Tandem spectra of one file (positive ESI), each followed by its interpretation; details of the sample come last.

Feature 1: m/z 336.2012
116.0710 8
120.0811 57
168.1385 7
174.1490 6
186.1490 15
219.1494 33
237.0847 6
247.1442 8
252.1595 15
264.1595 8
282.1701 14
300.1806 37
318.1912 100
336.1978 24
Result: Likely formula C15H29NO7 ([M+H]+, ion C15H30NO7+). Elutes at 168 s.
Peaks: 116.0710: C5H10NO2+ | 120.0811: C8H10N+ | 168.1385: C10H18NO+ | 174.1490: C9H20NO2+ | 186.1490: C10H20NO2+ | 252.1595: C14H22NO3+ loss of CH8O4 | 264.1595: C15H22NO3+ loss of H8O4 | 282.1701: C15H24NO4+ loss of 3 H2O | 300.1806: C15H26NO5+ loss of 2 H2O | 318.1912: C15H28NO6+ loss of H2O
Possible structures for C15H29NO7 [M+H]+ (probability): O=C(O)CCCCCCCCNCC1OC(O)(CO)C(O)C1O, p=0.07 | O=C(O)CCCCCCCCNCC(=O)C(O)C(O)C(O)CO (in silico), p=0.04 | none of these, p=0.89

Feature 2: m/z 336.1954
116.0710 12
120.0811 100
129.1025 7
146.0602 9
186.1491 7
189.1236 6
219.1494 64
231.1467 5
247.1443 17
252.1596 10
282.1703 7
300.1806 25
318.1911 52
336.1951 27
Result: Low-mass fragments fit 129.1025 C6H13N2O+, 120.0811 C8H10N+, 116.0710 C5H10NO2+. Often a marker: 120.0811 (phenylalanine immonium); isomers are possible. Elutes at 171 s.

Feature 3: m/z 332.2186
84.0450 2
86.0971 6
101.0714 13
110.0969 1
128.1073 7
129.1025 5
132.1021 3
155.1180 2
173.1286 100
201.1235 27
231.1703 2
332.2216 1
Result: Likely formula C15H29N3O5 ([M+H]+, ion C15H30N3O5+). Class: Carboxylic acids and derivatives. Elutes at 172 s.
Peaks: 86.0971: C5H12N+ | 101.0714: C4H9N2O+ | 128.1073: C7H14NO+ | 129.1025: C6H13N2O+ | 173.1286: C8H17N2O2+ | 201.1235: C9H17N2O3+ | 332.2216: precursor
Possible structures for C15H29N3O5 [M+H]+ (probability): Thr-Val-Leu, CC(C)CC(NC(=O)C(NC(=O)C(N)C(C)O)C(C)C)C(=O)O, p=0.21 | Thr-Val-Ile, CCC(C)C(NC(=O)C(NC(=O)C(N)C(C)O)C(C)C)C(=O)O, p=0.09 | none of these, p=0.70

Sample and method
Source: Mus musculus
Instrument: Q Exactive
Study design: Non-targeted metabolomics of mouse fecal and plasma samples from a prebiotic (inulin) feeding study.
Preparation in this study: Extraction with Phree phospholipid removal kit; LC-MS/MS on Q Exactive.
Sample metadata: treatment: inulin prebiotic; extract: Phree phospholipid removal kit; material: feces
Title: Plasma and Fecal Samples
